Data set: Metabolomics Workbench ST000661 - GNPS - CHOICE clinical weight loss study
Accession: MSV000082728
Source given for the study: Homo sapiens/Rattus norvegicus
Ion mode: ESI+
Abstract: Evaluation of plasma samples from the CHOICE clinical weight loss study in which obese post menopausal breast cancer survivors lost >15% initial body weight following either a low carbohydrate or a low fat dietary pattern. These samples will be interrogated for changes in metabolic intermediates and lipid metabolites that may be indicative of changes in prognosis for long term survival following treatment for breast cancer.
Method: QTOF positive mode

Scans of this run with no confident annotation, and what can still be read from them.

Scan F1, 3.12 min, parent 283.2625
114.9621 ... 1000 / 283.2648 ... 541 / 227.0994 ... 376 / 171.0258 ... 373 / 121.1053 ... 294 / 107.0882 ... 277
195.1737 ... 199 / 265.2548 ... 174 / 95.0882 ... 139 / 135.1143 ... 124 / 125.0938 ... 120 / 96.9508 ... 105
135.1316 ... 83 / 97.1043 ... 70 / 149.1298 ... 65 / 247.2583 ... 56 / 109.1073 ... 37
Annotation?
Best ion formula, uncertain: C18H35O2+. Some main peaks are unassigned, so the spectrum may be mixed.

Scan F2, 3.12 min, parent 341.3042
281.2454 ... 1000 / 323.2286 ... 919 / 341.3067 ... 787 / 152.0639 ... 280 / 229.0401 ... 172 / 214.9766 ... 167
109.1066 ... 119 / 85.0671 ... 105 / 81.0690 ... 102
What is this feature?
Best ion formula, uncertain: C21H41O3+. This scan alone may not settle the call.

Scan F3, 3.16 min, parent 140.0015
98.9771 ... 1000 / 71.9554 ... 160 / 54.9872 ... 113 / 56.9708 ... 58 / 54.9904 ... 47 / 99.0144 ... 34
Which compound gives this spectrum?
Likely inorganic or metal-containing ion. (p = 0.80)

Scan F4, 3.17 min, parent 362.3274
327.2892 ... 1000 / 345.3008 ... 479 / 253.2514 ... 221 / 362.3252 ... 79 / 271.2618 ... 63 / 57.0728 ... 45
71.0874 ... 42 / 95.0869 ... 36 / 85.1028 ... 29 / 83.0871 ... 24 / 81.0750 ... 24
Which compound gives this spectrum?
Best ion formula, uncertain: C20H44NO4+. Another ion of the same compound would help confirm this. (p = 0.72).
Fragment ions: m/z 362.3252 precursor; m/z 345.3008 C20H41O4+ (NH3 lost); m/z 327.2892 C20H39O3+ (H2O + NH3 lost)

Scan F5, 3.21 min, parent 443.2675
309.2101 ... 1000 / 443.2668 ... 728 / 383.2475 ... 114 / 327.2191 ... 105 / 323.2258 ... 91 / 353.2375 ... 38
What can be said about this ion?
Precursor loses C2H4O2 to 383.2475. Tentative formulas, best first: C21H39N4O4S+ (96% of fragment height).

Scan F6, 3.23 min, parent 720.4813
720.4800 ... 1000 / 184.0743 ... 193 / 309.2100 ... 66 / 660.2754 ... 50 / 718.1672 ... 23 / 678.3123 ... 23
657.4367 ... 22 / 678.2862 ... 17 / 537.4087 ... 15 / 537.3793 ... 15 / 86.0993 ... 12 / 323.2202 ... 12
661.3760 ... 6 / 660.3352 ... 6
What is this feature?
Likely formula C37H70NO10P ([M+H]+, ion C37H71NO10P+). This scan alone may not settle the call. (p = 0.73).
Fragment ions: m/z 720.4800 precursor; m/z 657.4367 C35H64NO8P+•; m/z 537.4087 C32H58O4P+; m/z 537.3793 C31H53O7+; m/z 309.2100 C21H27NO+•; m/z 184.0743 C5H15NO4P+

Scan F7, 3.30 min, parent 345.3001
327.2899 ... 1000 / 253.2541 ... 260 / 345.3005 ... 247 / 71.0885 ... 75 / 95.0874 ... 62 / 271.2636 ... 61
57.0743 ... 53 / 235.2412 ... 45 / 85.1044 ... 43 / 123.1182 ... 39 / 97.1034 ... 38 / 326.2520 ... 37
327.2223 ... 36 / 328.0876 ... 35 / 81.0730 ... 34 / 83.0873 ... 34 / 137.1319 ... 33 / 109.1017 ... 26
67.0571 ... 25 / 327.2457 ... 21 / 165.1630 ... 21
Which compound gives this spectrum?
Tentatively the lipid MG 17:0 (C20H40O4, [M+H]+). This scan alone may not settle the call. (p = 0.60).
Fragment ions: m/z 345.3005 precursor; m/z 327.2899 C20H39O3+ (H2O lost); m/z 271.2636 C17H35O2+ (C3H6O2 lost); m/z 253.2541 C17H33O+ (C3H8O3 lost); m/z 235.2412 C17H31+

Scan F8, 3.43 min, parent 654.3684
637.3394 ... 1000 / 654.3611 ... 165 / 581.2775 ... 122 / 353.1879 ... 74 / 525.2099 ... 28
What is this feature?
Tentative formulas, best first: C34H58NO7P2+ (86% of fragment height).

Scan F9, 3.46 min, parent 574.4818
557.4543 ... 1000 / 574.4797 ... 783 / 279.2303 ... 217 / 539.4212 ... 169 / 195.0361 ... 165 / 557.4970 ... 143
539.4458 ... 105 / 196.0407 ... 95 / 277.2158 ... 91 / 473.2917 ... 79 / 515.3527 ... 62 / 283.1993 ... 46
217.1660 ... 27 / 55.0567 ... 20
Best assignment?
Precursor loses H2O + NH3 to 539.4458. Tentative formulas, best first: C36H64NO4+ (31% of fragment height). If right, neutral C36H60O4, [M+NH4]+. Under C36H64NO4+: main product ions: 557.4543 C36H61O4+, 539.4458 C36H59O3+, 277.2158 C18H29O2+.

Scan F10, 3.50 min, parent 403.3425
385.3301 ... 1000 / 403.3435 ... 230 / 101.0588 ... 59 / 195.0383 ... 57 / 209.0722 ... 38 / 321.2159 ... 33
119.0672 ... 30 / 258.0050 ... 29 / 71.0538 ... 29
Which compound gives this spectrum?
Tentative formulas, best first: C23H47O5+ (37% of fragment height). If right, neutral C23H46O5, [M+H]+. Under C23H47O5+: peaks explained: 385.3301 C23H45O4+, 101.0588 C5H9O2+.

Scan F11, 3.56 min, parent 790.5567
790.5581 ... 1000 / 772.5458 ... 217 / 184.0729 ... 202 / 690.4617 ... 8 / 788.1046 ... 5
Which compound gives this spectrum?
Best ion formula, uncertain: C42H81NO10P+. Class: Glycerophospholipids. (p = 0.90).
Fragment ions: m/z 790.5581 precursor; m/z 772.5458 C42H79NO9P+ (H2O lost); m/z 184.0729 C5H15NO4P+

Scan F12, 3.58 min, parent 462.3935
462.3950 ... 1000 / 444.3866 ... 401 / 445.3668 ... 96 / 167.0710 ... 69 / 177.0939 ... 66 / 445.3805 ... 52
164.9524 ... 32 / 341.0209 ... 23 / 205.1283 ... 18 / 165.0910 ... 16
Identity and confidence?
Best ion formula, uncertain: C29H52NO3+. This scan alone may not settle the call.

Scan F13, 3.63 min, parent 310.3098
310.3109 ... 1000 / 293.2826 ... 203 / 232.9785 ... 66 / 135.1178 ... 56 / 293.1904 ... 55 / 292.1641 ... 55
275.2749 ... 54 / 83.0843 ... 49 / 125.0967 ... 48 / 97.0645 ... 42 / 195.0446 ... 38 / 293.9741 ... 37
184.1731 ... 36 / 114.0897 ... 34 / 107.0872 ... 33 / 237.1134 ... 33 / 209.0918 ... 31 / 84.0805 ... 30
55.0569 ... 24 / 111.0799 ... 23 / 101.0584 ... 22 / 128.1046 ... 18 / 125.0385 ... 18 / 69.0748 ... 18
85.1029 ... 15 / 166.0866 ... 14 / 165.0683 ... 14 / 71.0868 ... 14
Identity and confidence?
Best ion formula, uncertain: C20H40NO+.

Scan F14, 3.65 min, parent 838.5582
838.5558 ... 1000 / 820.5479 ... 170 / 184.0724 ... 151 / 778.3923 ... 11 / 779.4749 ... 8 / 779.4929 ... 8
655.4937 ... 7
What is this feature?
Likely formula C46H80NO10P ([M+H]+, ion C46H81NO10P+). (p = 0.79).
Fragment ions: m/z 838.5558 precursor; m/z 820.5479 C46H79NO9P+ (H2O lost); m/z 184.0724 C9H12O4+•

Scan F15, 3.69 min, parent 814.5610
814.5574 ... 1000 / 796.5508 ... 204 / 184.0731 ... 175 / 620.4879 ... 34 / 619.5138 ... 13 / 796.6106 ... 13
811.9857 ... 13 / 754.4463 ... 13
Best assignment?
Likely formula C44H80NO10P ([M+H]+, ion C44H81NO10P+). Class: Glycerophospholipids. (p = 0.78).
Fragment ions: m/z 814.5574 precursor; m/z 796.5508 C44H79NO9P+ (H2O lost); m/z 620.4879 C37H66NO6+; m/z 184.0731 C5H15NO4P+
